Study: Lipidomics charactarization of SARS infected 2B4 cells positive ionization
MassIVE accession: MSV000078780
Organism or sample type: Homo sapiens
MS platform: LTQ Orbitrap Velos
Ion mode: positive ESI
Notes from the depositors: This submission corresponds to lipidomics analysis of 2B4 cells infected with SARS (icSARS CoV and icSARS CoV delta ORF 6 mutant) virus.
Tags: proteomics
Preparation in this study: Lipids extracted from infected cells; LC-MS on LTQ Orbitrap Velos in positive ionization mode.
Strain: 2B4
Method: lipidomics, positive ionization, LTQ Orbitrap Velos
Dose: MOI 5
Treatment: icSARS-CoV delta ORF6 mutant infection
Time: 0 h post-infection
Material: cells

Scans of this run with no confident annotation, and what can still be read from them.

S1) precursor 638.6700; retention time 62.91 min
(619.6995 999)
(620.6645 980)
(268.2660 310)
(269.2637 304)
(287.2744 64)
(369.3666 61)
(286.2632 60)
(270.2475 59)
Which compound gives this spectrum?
Reads as inorganic or metal-containing ion.

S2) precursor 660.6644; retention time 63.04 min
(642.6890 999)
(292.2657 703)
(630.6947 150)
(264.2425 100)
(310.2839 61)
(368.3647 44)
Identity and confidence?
Composition C44H86NO2+; not identified further. A better scan would help confirm this. Much of the strong signal is not assigned to this ion.

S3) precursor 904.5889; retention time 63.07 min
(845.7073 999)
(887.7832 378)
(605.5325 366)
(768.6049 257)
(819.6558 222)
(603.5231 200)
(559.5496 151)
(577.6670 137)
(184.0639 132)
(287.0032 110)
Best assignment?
Tentative composition C47H87NO13P+.

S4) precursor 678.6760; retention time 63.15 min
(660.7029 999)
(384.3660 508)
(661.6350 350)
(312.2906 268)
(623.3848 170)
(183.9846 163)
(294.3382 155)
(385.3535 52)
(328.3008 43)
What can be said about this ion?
Tentative composition C44H88NO3+. A better scan would help confirm this.

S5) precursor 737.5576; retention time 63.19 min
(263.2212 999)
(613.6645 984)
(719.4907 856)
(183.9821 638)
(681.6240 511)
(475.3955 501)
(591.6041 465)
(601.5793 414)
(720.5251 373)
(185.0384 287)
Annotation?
Tentative composition C42H78N2O6P+. A better scan would help confirm this.

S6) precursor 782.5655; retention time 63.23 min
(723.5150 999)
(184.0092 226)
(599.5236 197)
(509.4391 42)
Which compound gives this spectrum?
Likely the lipid PC 34:1 (C42H82NO8P, [M+Na]+). A better scan would help confirm this.

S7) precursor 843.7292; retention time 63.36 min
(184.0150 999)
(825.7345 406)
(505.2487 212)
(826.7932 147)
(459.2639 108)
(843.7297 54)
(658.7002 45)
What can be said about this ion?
A weak lead: SM 44:1;O2, C49H99N2O6P, [M+H]+. A better scan would help confirm this.

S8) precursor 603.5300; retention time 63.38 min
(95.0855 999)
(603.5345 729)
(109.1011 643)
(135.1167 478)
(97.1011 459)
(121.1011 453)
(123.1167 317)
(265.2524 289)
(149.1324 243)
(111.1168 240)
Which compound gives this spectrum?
Peaks explained: 135.1167 C10H15+, 109.1011 C8H13+, 97.1011 C7H13+, 95.0855 C7H11+. C39H71O4+; most likely C39H72O5 as [M+H-H2O]+. No structure assigned. Class: Glycerolipids.
